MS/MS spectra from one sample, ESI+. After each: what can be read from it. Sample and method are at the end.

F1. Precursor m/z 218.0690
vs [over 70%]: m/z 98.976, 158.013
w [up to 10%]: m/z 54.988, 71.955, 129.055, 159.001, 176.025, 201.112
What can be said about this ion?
Likely calcium adduct ion: CaC7H16NO4+. Retention 9.1 min.

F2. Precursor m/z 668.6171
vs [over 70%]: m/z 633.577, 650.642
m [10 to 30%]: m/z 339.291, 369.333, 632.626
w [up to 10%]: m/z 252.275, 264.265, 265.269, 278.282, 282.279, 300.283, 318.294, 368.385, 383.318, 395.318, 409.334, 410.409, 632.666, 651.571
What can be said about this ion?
Ion formula C41H82NO5+; adduct and structure open. A better scan would help confirm this. Retention 8.7 min.

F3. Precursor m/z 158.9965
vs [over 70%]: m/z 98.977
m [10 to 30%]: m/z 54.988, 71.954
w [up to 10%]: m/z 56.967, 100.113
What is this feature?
Likely inorganic or metal-containing ion. Retention 8.9 min.

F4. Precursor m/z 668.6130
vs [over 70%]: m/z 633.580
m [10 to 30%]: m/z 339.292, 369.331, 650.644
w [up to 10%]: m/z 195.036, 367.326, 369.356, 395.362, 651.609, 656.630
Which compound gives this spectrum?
Tentative composition C41H82NO5+. Retention 9.0 min.
Annotated peaks: 633.580 C41H77O4+

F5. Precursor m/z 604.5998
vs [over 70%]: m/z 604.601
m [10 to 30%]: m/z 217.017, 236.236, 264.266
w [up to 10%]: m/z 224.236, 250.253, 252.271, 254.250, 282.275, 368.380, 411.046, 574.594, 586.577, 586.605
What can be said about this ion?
Ion formula C40H78NO2+; adduct and structure open. A better scan would help confirm this. Retention 8.6 min.

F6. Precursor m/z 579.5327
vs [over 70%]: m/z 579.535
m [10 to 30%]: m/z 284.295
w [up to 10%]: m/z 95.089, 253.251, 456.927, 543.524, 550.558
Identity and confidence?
Tentative composition C37H71O4+. A better scan would help confirm this. Retention 8.5 min.

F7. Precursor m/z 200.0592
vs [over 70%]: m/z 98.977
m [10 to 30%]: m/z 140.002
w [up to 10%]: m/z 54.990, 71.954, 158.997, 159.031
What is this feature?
Likely calcium adduct ion: CaC7H14NO3+. Retention 8.6 min.

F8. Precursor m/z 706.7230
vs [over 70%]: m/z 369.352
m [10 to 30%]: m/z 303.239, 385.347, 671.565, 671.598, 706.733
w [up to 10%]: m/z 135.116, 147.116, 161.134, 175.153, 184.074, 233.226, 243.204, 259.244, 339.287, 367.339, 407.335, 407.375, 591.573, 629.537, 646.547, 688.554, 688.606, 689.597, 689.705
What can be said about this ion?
Ranked ion formulas (unconfirmed): C50H92N+ 0.12. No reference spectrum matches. Retention 9.2 min.

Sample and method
Species: Homo sapiens
Study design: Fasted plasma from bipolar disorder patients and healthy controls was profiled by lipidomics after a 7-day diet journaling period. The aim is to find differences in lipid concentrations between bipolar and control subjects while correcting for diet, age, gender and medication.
Sample metadata: clinical group: bipolar disorder (type I); material: fasted plasma; method: positive mode QTOF
Data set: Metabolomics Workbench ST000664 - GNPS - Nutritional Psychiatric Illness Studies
